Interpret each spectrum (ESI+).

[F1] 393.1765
70.0649 1532 "C4H8N+", 84.0443 486 "C4H6NO+", 84.0806 983 "C5H10N+", 116.0340 326, 120.0806 10000 "C8H10N+", 126.0911 314, 128.0704 869 "C6H10NO2+", 128.9870 256, 134.0816 297, 134.0964 1130 "C9H12N+", 159.0766 246, 171.0764 331, 182.0919 240, 185.0130 335, 200.1026 491 "C8H14N3O3+", 228.0982 966 "C9H14N3O4+", 229.0823 1484 "C9H13N2O5+", 235.1085 522, 246.1085 1272 "C9H16N3O5+", 256.0944 387, 256.9972 408, 275.0102 306
Interpretation: Ion formula probably C18H25N4O6+. Confidence 0.57. Elutes at 72 s.

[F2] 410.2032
70.0650 2288 "C4H8N+", 84.0444 980 "C4H6NO+", 84.0807 1053 "C5H10N+", 86.0963 613 "C5H12N+", 88.0756 654 "C4H10NO+", 113.0707 487 "C5H9N2O+", 116.0705 473 "C5H10NO2+", 120.0808 10000 "C8H10N+", 128.0704 676 "C6H10NO2+", 134.0812 1154 "C5H12NO3+", 134.0963 723 "C9H12N+", 156.0656 463 "C7H10NO3+", 159.0765 1261 "C6H11N2O3+", 168.0653 491 "C8H10NO3+", 171.0767 711 "C7H11N2O3+", 195.0770 673 "C9H11N2O3+", 228.0987 1433 "C11H16O5+•", 229.0829 929, 235.1080 1182 "C12H15N2O3+", 246.1087 1837 "C9H16N3O5+", 256.0951 467, 393.1784 428
Interpretation: Ion formula probably C18H28N5O6+. Confidence 0.62. Elutes at 73 s.

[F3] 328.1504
70.0649 10000 "C4H8N+", 81.9434 248, 84.0442 463 "C4H6NO+", 84.0805 840 "C5H10N+", 85.0282 257, 88.0393 656 "C3H6NO2+", 116.0705 2307 "C5H10NO2+", 125.0707 1635 "C6H9N2O+", 134.0962 555 "C9H12N+", 163.0394 244, 167.0818 797 "C8H11N2O2+", 169.0188 425, 171.0763 295, 185.0921 4153 "C8H13N2O3+", 196.0597 959 "C9H10NO4+", 213.0868 667 "C9H13N2O4+", 213.1239 1154 "C10H17N2O3+", 293.1149 251, 296.9416 267
Interpretation: [M+H]+ of C14H21N3O6; a weak lead is Pro-Asp-Pro, O=C(O)CC(NC(=O)C1CCCN1)C(=O)N1CCCC1C(=O)O or something close to it. Confidence 0.58. Elutes at 77 s.
Chance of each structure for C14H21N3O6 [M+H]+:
Pro-Asp-Pro, O=C(O)CC(NC(=O)C1CCCN1)C(=O)N1CCCC1C(=O)O (0.58)
none of these (0.42)

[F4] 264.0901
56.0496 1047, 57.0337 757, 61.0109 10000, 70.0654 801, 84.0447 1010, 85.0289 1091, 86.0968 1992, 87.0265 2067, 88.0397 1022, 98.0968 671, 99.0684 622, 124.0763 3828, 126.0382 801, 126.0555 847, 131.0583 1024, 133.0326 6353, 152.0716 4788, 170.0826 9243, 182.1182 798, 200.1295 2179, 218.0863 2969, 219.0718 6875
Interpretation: Ion formula probably C10H18NO5S+. Elutes at 81 s.

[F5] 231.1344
56.0493 220, 70.0649 1755 "C4H8N+", 84.0805 10000 "C5H10N+", 112.0755 3774 "C6H10NO+", 116.0701 215, 126.0912 4045 "C7H12NO+", 130.0861 330, 172.0970 465 "C8H14NO3+ (loss of C2H5NO)", 189.1234 210
Interpretation: [M+H]+ of C10H18N2O4, probably N,N'-Diacetyl-lysine, CC(=O)NCCCCC(NC(C)=O)C(=O)O. Confidence 0.72. Elutes at 84 s.
Chance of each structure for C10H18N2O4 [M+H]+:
N,N'-Diacetyl-lysine, CC(=O)NCCCCC(NC(C)=O)C(=O)O (0.72)
none of these (0.28)

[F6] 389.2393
70.0652 339, 84.0441 1008 "C4H6NO+", 84.0805 10000 "C5H10N+", 90.0549 464 "C3H8NO2+", 102.0544 353, 110.0600 294, 126.0912 7959 "C7H12NO+", 128.0706 1260 "C6H10NO2+", 129.1021 4556 "C6H13N2O+", 130.0865 443 "C6H12NO2+", 132.1016 325, 134.0975 260, 155.0815 681 "C7H11N2O2+", 156.0654 3130 "C7H10NO3+", 189.1235 1898 "C8H17N2O3+", 217.0420 254, 222.1244 418, 240.1345 1245 "C11H18N3O3+", 258.1451 910 "C11H20N3O4+", 282.1461 971, 300.1562 2854 "C15H24O6+•", 371.1926 1044
Interpretation: Ion C17H33N4O6+, likely [M+H]+ of C17H32N4O6; structure open. This scan alone may not settle the call. Confidence 0.86. Elutes at 85 s.
Chance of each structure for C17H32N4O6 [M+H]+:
Glu-Lys-Leu, CC(C)CC(NC(=O)C(CCCCN)NC(=O)C(N)CCC(=O)O)C(=O)O (0.13)
Glu-Lys-Ile, CCC(C)C(NC(=O)C(CCCCN)NC(=O)C(N)CCC(=O)O)C(=O)O (0.04)
none of these (0.83)

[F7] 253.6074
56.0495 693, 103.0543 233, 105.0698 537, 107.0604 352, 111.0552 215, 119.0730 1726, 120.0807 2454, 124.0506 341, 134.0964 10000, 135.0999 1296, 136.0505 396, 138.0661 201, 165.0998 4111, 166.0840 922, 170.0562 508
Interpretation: Formula: undetermined. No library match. Elutes at 89 s.

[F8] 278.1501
68.0497 1333 "C4H6N+", 70.0654 3076 "C4H8N+", 85.0764 240, 88.0397 209, 102.0555 470 "C4H8NO2+", 115.0508 299, 116.0347 241, 120.0815 10000 "C8H10N+", 131.0823 1537, 146.0974 715
Interpretation: Ion C14H20N3O3+, likely [M+H]+ of C14H19N3O3; structure open. Confidence 0.87. Elutes at 94 s.

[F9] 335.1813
60.0442 590 "C2H6NO+", 68.0492 510 "C4H6N+", 84.0442 1083 "C4H6NO+", 86.0962 2581 "C5H12N+", 96.0442 1946 "C5H6NO+", 97.0282 949 "C5H5O2+", 98.0600 742 "C5H8NO+", 114.0545 448 "C5H8NO2+", 124.0393 807 "C6H6NO2+", 126.0549 2255 "C6H8NO2+", 128.1066 497 "C7H14NO+", 132.1018 2336 "C6H14NO2+", 138.0549 10000 "C7H8NO2+", 142.0499 2688 "C6H8NO3+", 144.0655 3489 "C6H10NO3+", 152.1070 974 "C9H14NO+", 168.0652 907 "C8H10NO3+", 174.1128 542 "C8H16NO3+", 186.0763 1987 "C8H12NO4+", 198.1126 2307 "C10H16NO3+", 216.1234 1245 "C10H18NO4+", 271.1659 609
Interpretation: Ion formula probably C14H27N2O7+. Confidence 0.67. Elutes at 100 s.

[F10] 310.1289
69.0332 759 "C4H5O+", 70.0648 10000 "C4H8N+", 84.0805 487 "C5H10N+", 85.0282 483 "C4H5O2+", 87.0312 439, 91.0541 696 "C7H7+", 97.0281 699 "C5H5O2+", 98.0598 2100 "C5H8NO+", 103.0539 400 "C8H7+", 112.0390 571 "C5H6NO2+", 116.0704 1940 "C5H10NO2+", 120.0806 4919 "C8H10N+", 126.0548 1078 "C6H8NO2+", 132.0806 2559 "C9H10N+", 134.0962 905 "C9H12N+", 144.0805 476 "C10H10N+", 166.0864 629 "C9H12NO2+", 178.0865 387, 213.1236 3862, 244.0960 387, 264.1234 756 "C14H18NO4+ (loss of CH2O2)", 292.1187 393
Interpretation: Ion formula probably C15H20NO6+. Confidence 0.80. Elutes at 107 s.

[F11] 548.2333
72.0803 765 "C4H10N+", 138.0527 723 "C5H9NNaO2+", 192.8484 310, 195.0728 538, 201.0870 759 "C8H13N2O4+", 235.1056 1140 "C10H16N2NaO3+", 269.7010 324, 292.1277 3743 "C14H21NaO5+•", 332.1588 3667 "C17H25NaO5+•", 336.1534 776 "C14H23N3NaO5+", 354.1261 468, 389.1801 10000, 389.2326 733, 433.2067 6431 "C21H29N4O6+", 451.1806 953, 548.2345 7432 "C23H35N5NaO9+ precursor"
Interpretation: Ion C23H35N5NaO9+, likely [M+Na]+ of C23H35N5O9; structure open. Another ion of the same compound would help confirm this. Confidence 0.87. Elutes at 109 s.

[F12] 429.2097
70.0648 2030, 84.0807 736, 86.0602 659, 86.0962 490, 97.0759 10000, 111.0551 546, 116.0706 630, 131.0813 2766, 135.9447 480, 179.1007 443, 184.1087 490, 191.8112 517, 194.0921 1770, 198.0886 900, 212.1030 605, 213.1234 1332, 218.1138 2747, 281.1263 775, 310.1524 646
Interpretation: By mass alone: 131.0813 C5H11N2O2+, 116.0706 C5H10NO2+, 111.0551 C5H7N2O+, 97.0759 C5H9N2+, 86.0602 C4H8NO+, 84.0807 C5H10N+, 70.0648 C4H8N+. Candidate ion formulas, none certain: C17H29N6O7+, score 0.13. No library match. Elutes at 115 s.

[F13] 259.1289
56.0497 808 "C3H6N+", 70.0654 1273 "C4H8N+", 71.0493 844 "C4H7O+", 84.0447 7739 "C4H6NO+", 84.0811 1230 "C5H10N+", 88.0761 6821 "C4H10NO+", 116.0712 468 "C5H10NO2+", 120.0813 592 "C8H10N+", 126.0920 2057 "C7H12NO+", 127.0868 637 "C6H11N2O+", 130.0507 10000 "C5H8NO3+", 133.0327 394, 134.0962 535 "C9H12N+", 153.1033 887, 154.0872 8911, 199.1093 449
Interpretation: Ion C11H19N2O5+, likely [M+H]+ of C11H18N2O5; structure open. Likely class: Carboxylic acids and derivatives. Confidence 0.84. Elutes at 116 s.

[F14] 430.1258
70.0649 1969 "C4H8N+", 84.0805 3555 "C5H10N+", 124.0376 579 "C4H7NNaO2+", 126.0912 5151 "C7H12NO+", 134.0965 1842 "C9H12N+", 152.0317 2920 "C5H7NNaO3+", 170.0425 1276 "C5H9NNaO4+", 172.0406 3013 "C5H11NNaO2S+", 189.1228 1483 "C8H17N2O3+", 213.1241 478 "C13H18NaO+", 215.1391 1000 "C10H19N2O3+", 238.0509 750 "C9H13NNaO3S+", 255.1343 4199 "C12H19N2O4+", 263.0616 547, 281.0750 10000, 281.1090 676, 283.0743 864 "C12H15N2O4S+", 299.0858 4707, 300.0783 553, 301.0839 1583 "C12H17N2O5S+", 412.1110 617, 430.1257 4102 "C15H25N3NaO8S+ precursor"
Interpretation: Ion C15H25N3NaO8S+, likely [M+Na]+ of C15H25N3O8S; structure open. Another ion of the same compound would help confirm this. Confidence 0.93. Elutes at 119 s.

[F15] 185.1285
55.0542 293, 57.9927 201, 60.0443 495 "C2H6NO+", 68.0491 1115 "C4H6N+", 69.0697 247, 70.0648 2001 "C4H8N+", 72.0441 354, 72.0804 549 "C4H10N+", 82.0648 341, 84.0806 1362 "C5H10N+", 86.0597 1703 "C4H8NO+ (loss of C5H9NO)", 86.0961 10000 "C5H12N+ (loss of C4H5NO2)", 96.0803 256, 98.0599 220, 114.0548 649 "C5H8NO2+ (loss of C4H9N)", 116.9719 239
Interpretation: The ion is C9H17N2O2+. This scan alone may not settle the call. Confidence 0.96. Elutes at 123 s.

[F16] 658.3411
141.1018 3042 "C7H13N2O+", 169.0968 4304 "C8H13N2O2+", 201.0863 1169 "C8H13N2O4+", 203.1023 1488 "C8H15N2O4+", 213.0865 627 "C9H13N2O4+", 231.0976 3062, 252.1338 2013 "C12H18N3O3+", 268.1654 779 "C13H22N3O3+", 270.1445 3853 "C12H20N3O4+", 284.1235 580 "C12H18N3O5+", 302.1342 866 "C12H20N3O6+", 320.1455 2050, 339.2033 732, 355.1607 605 "C15H23N4O6+", 371.1929 508 "C16H27N4O6+", 373.1712 568 "C15H25N4O7+", 381.1774 1329, 399.1877 1779 "C17H27N4O7+", 440.2514 767, 470.2245 2062 "C20H32N5O8+", 488.2352 10000 "C20H34N5O9+", 569.2924 637 "C25H41N6O9+ (loss of C3H7NO2)"
Interpretation: Ion formula probably C28H48N7O11+. Confidence 0.50. Elutes at 124 s.

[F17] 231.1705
55.9343 423, 69.0696 1320 "C5H9+", 70.0648 734 "C4H8N+", 70.0729 914, 72.0808 412 "C4H10N+", 73.0840 229, 84.0806 451 "C5H10N+", 85.0842 312, 86.0961 10000 "C5H12N+", 87.0995 7339
Interpretation: [M+H]+ of C11H22N2O3; a weak lead is H-Ile-Val-OH, CCC(C)C(N)C(=O)NC(C(=O)O)C(C)C or something close to it. Confidence 0.50. Elutes at 130 s.
Chance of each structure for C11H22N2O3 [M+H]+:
H-Ile-Val-OH, CCC(C)C(N)C(=O)NC(C(=O)O)C(C)C (0.10)
none of these (0.90)

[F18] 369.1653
70.0649 2278 "C4H8N+", 84.0442 1136 "C4H6NO+", 84.0803 529 "C5H10N+", 96.0441 720 "C5H6NO+", 97.0283 1036 "C5H5O2+", 98.0599 655 "C5H8NO+", 120.0806 3516 "C8H10N+", 126.0547 2126 "C6H8NO2+", 134.0966 338, 138.0549 10000 "C7H8NO2+", 144.0655 3083 "C6H10NO3+", 148.0756 399, 166.0862 3486 "C9H12NO2+", 168.0654 1006 "C8H10NO3+", 168.0808 1843 "C12H10N+", 186.0757 1652 "C8H12NO4+", 186.0918 1226 "C12H12NO+", 194.0811 334, 213.1233 493 "C10H17N2O3+", 232.0973 2332 "C13H14NO3+", 250.1076 950 "C13H16NO4+", 351.1565 485
Interpretation: Ion C17H25N2O7+, likely [M+H]+ of C17H24N2O7; structure open. Confidence 0.80. Elutes at 132 s.

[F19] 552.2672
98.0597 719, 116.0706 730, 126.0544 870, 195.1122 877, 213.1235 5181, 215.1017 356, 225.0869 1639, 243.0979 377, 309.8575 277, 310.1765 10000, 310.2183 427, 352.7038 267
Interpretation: By mass alone: 126.0544 C6H8NO2+, 116.0706 C5H10NO2+, 98.0597 C5H8NO+. Formula: undetermined. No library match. Elutes at 133 s.

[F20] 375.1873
69.0697 432 "C5H9+", 70.0648 2373 "C4H8N+", 84.0442 2556 "C4H6NO+", 84.0805 352, 86.0962 10000 "C5H12N+", 87.0550 448 "C3H7N2O+", 88.0391 824 "C3H6NO2+", 102.0547 1425 "C4H8NO2+", 132.1017 4753 "C6H14NO2+", 136.0754 1009 "C8H10NO+", 139.0504 348, 155.0815 385, 181.0610 2810 "C8H9N2O3+", 199.0714 1628 "C8H11N2O4+", 201.1238 996 "C9H17N2O3+", 213.1237 1184 "C10H17N2O3+", 217.0818 531 "C8H13N2O5+", 227.0658 864 "C9H11N2O5+", 233.1282 494 "C13H17N2O2+", 245.0763 312, 247.1289 981 "C10H19N2O5+", 286.6850 295
Interpretation: [M+H]+ of C15H26N4O7; a weak lead is Gln-Asp-Ile, CCC(C)C(NC(=O)C(CC(=O)O)NC(=O)C(N)CCC(N)=O)C(=O)O or something close to it. Confidence 0.50. Elutes at 138 s.

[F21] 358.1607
70.0649 3623 "C4H8N+", 84.0442 1865 "C4H6NO+", 84.0806 1139 "C5H10N+", 86.0962 10000 "C5H12N+", 88.0394 806 "C3H6NO2+", 102.0548 654 "C4H8NO2+", 116.0704 7192 "C5H10NO2+", 132.1019 1383 "C6H14NO2+", 156.0655 851 "C7H10NO3+", 181.0605 963 "C8H9N2O3+", 215.1393 2032 "C10H19N2O3+", 227.1032 744 "C10H15N2O4+", 243.1341 628 "C11H19N2O4+", 274.7689 383, 287.7835 353, 341.1172 589
Interpretation: Ion C15H24N3O7+, likely [M+H]+ of C15H23N3O7; structure open. Confidence 0.75. Elutes at 145 s.

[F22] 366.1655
70.0654 389, 84.0445 709 "C4H6NO+", 84.0811 562 "C5H10N+", 86.0598 268, 86.0961 275, 90.0550 553 "C3H8NO2+", 118.0499 399, 120.0814 2517 "C8H10N+", 133.0325 282, 134.0972 10000 "C9H12N+", 146.0974 1758, 146.9984 229, 148.1124 625 "C10H14N+", 231.1150 969, 237.1233 277, 249.1251 717, 261.1241 419
Interpretation: Ion C17H24N3O6+, likely [M+H]+ of C17H23N3O6; structure open. This scan alone may not settle the call. Confidence 0.70. Elutes at 151 s.

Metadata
Sample origin: Amycolatopsis japonicum
Mass spectrometer: Orbitrap ID-X
Preparation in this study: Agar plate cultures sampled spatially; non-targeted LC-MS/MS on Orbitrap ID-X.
Setting: agar plate
Title: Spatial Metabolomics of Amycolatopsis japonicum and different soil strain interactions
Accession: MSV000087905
